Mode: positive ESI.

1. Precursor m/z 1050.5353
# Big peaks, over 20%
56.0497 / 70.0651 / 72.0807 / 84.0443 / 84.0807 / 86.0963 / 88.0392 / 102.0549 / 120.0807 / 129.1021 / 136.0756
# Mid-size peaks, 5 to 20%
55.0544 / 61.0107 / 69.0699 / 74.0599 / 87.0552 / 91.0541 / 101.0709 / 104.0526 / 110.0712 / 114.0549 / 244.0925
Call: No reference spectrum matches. No formula scored well. Small ions: 136.0756 C8H10NO+, 129.1021 C6H13N2O+, 120.0807 C8H10N+, 114.0549 C5H8NO2+, 110.0712 C5H8N3+, 102.0549 C4H8NO2+, 101.0709 C4H9N2O+, 91.0541 C7H7+, 88.0392 C3H6NO2+, 87.0552 C3H7N2O+, 86.0963 C5H12N+, 84.0807 C5H10N+, 84.0443 C4H6NO+, 74.0599 C3H8NO+, 72.0807 C4H10N+, 70.0651 C4H8N+, 69.0699 C5H9+, 56.0497 C3H6N+, 55.0544 C4H7+. Often a marker: 136.0756 (tyrosine immonium), 120.0807 (phenylalanine immonium), 86.0963 (leucine or isoleucine immonium); isomers are possible. Elutes at 5.1 min.

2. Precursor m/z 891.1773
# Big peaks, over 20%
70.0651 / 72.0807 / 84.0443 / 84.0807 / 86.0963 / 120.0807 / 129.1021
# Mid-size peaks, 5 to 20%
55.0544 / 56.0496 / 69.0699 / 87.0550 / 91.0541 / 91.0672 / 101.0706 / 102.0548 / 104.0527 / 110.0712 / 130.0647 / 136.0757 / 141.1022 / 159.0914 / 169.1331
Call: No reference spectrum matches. No formula scored well. Small ions: 169.1331 C9H17N2O+, 159.0914 C10H11N2+, 141.1022 C7H13N2O+, 136.0757 C8H10NO+, 130.0647 C9H8N+, 129.1021 C6H13N2O+, 120.0807 C8H10N+, 110.0712 C5H8N3+, 102.0548 C4H8NO2+, 101.0706 C4H9N2O+, 91.0541 C7H7+, 87.0550 C3H7N2O+, 86.0963 C5H12N+, 84.0807 C5H10N+, 84.0443 C4H6NO+, 72.0807 C4H10N+, 70.0651 C4H8N+, 69.0699 C5H9+, 56.0496 C3H6N+, 55.0544 C4H7+. Often a marker: 136.0757 (tyrosine immonium), 120.0807 (phenylalanine immonium), 110.0712 (histidine immonium); isomers are possible. Elutes at 5.1 min.

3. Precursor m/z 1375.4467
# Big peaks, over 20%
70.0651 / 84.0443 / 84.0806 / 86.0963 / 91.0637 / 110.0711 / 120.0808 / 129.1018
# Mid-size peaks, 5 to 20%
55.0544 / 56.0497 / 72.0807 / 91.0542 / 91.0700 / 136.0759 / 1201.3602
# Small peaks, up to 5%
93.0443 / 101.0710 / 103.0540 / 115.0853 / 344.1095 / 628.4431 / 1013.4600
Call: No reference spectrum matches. No formula scored well. Small ions: 136.0759 C8H10NO+, 129.1018 C6H13N2O+, 120.0808 C8H10N+, 110.0711 C5H8N3+, 91.0542 C7H7+, 86.0963 C5H12N+, 84.0806 C5H10N+, 84.0443 C4H6NO+, 72.0807 C4H10N+, 70.0651 C4H8N+, 56.0497 C3H6N+, 55.0544 C4H7+. Often a marker: 136.0759 (tyrosine immonium), 120.0808 (phenylalanine immonium), 110.0711 (histidine immonium); isomers are possible. Elutes at 5.1 min.

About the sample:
Sample origin: Mus musculus
MS platform: Q Exactive
Study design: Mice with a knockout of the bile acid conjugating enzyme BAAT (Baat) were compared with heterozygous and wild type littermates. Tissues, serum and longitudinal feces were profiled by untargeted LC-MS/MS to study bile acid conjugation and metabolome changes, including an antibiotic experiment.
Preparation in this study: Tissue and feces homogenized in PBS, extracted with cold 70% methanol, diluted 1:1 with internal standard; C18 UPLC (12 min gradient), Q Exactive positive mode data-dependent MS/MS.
Extract: 70% methanol
Material: feces
Genotype: wild type
Study: BAAT knockout mouse metabolome
